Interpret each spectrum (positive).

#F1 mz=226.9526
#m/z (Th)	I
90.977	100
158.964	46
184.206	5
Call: Probably not a sample metabolite as such: salt cluster ion, C3HO4F3Na3+. tR 10.7 min.

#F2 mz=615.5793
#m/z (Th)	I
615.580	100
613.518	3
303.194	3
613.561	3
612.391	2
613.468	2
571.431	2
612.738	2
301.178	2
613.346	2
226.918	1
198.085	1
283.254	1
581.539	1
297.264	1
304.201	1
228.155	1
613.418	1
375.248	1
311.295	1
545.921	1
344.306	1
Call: Tentative composition C38H76N2NaO2+. Another ion of the same compound would help confirm this. tR 10.8 min.

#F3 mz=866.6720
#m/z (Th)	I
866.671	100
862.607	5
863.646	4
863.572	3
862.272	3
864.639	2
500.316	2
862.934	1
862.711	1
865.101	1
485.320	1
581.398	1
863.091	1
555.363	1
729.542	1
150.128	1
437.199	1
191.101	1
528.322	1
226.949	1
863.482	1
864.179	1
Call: Tentative composition C48H93NNaO10+. Another ion of the same compound would help confirm this. tR 10.6 min.

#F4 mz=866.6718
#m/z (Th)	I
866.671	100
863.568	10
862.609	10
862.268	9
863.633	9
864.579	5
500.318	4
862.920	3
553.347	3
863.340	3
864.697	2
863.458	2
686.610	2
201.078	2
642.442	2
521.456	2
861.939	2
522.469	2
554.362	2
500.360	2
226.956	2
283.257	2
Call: Tentative composition C48H93NNaO10+. Another ion of the same compound would help confirm this. tR 10.6 min.

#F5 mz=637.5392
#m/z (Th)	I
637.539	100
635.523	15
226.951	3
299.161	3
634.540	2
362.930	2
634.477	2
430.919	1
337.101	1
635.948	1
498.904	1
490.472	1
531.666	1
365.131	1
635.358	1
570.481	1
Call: Likely inorganic or metal-containing ion. A better scan would help confirm this. tR 10.7 min.

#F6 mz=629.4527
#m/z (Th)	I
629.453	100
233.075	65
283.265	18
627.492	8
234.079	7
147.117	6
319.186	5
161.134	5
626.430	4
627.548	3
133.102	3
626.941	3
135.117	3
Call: Tentative composition C37H61N2O6+. A better scan would help confirm this. tR 10.8 min.

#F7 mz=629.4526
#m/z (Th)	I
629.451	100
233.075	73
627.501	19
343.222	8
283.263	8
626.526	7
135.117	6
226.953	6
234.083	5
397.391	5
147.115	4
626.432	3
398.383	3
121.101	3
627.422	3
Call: Tentative composition C37H61N2O6+. A better scan would help confirm this. tR 10.7 min.

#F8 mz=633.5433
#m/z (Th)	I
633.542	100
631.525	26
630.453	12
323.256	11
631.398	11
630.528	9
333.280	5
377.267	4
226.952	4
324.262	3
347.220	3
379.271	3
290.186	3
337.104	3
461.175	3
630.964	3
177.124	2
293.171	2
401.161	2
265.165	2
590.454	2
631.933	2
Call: Tentative composition C38H74NaO5+. Another ion of the same compound would help confirm this. tR 10.6 min.

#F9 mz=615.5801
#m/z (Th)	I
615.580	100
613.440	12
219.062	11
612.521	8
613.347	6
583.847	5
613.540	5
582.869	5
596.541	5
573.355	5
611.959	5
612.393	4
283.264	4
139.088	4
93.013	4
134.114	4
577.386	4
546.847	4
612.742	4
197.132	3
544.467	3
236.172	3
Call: Tentative composition C38H76N2NaO2+. Another ion of the same compound would help confirm this. tR 10.8 min.

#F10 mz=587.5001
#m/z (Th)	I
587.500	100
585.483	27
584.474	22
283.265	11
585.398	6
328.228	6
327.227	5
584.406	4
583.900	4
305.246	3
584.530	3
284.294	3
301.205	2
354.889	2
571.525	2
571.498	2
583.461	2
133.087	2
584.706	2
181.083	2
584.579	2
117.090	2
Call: The ion is C36H68NaO4+. Another ion of the same compound would help confirm this. tR 10.9 min.

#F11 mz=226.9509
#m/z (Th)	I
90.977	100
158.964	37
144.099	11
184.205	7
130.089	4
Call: Probably not a sample metabolite as such: salt cluster ion, C3HO4F3Na3+. tR 10.4 min.

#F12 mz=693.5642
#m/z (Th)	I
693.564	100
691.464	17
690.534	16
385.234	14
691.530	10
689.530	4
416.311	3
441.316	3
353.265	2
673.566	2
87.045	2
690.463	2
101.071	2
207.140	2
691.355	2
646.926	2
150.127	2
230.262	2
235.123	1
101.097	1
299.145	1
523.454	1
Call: Small ions: 101.097 C6H13O+, 101.071 C4H9N2O+. tR 10.4 min.

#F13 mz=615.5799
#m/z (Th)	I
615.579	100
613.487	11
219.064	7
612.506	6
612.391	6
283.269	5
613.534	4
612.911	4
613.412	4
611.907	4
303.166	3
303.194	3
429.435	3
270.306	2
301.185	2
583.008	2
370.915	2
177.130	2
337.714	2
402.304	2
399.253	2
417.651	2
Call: Tentative composition C38H76N2NaO2+. Another ion of the same compound would help confirm this. tR 10.8 min.

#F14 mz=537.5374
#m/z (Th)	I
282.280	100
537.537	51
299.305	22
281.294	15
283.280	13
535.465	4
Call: Fragment formulas: 282.280 C18H36NO+, 281.294 C18H37N2+. Tentatively N-[2-(hexadecanoylamino)ethyl]hexadecanamide, CCCCCCCCCCCCCCCC(=O)NCCNC(=O)CCCCCCCCCCCCCCC or a related isomer (C34H68N2O2, [M+H]+). Likely class: Fatty Acyls. tR 10.5 min.
Candidates for C34H68N2O2 [M+H]+, with the chance of each: 0.69 N-[2-(hexadecanoylamino)ethyl]hexadecanamide, CCCCCCCCCCCCCCCC(=O)NCCNC(=O)CCCCCCCCCCCCCCC; 0.31 not listed

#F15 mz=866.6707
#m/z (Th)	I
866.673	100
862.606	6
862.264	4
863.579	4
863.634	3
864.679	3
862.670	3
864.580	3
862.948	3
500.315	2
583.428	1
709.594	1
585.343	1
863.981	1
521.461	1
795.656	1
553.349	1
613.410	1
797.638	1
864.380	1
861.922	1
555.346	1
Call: Tentative composition C48H93NNaO10+. Another ion of the same compound would help confirm this. tR 10.6 min.

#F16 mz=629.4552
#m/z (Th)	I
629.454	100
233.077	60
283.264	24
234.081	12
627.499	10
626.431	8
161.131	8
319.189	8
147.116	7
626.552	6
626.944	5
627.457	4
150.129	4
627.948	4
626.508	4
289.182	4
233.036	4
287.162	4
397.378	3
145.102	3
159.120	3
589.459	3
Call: Tentative composition C37H61N2O6+. A better scan would help confirm this. tR 10.8 min.

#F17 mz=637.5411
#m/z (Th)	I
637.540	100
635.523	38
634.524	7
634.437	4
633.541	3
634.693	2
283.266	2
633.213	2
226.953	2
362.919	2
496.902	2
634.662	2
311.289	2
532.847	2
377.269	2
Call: Likely inorganic or metal-containing ion. A better scan would help confirm this. tR 10.6 min.

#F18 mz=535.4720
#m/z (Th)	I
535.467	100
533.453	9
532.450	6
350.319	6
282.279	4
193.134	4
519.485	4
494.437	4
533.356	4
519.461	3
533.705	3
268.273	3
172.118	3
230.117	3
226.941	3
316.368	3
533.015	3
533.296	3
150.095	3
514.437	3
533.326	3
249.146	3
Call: No confident match or formula. tR 10.8 min.

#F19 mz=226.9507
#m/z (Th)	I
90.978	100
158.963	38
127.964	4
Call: Probably not a sample metabolite as such: salt cluster ion, C3HO4F3Na3+. tR 10.4 min.

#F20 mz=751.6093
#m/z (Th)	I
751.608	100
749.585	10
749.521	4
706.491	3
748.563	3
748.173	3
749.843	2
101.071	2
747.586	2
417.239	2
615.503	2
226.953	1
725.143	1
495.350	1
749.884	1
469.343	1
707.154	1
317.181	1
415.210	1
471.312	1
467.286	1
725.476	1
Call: Small ions: 101.071 C4H9N2O+. tR 10.6 min.

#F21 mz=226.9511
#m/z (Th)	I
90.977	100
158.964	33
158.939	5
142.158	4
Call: Likely inorganic or metal-containing ion. tR 10.3 min.

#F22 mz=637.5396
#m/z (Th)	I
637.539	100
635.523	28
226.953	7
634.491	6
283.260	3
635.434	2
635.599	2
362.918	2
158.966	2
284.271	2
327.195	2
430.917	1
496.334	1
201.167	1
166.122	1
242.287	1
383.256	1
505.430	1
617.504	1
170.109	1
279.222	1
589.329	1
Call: Likely inorganic or metal-containing ion. A better scan would help confirm this. tR 10.7 min.

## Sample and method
Sample origin: Homo sapiens
MS platform: maXis
Sample metadata: material: feces
Study: Danone fermentation study
Tags: fecal, fermentation, fermented foods
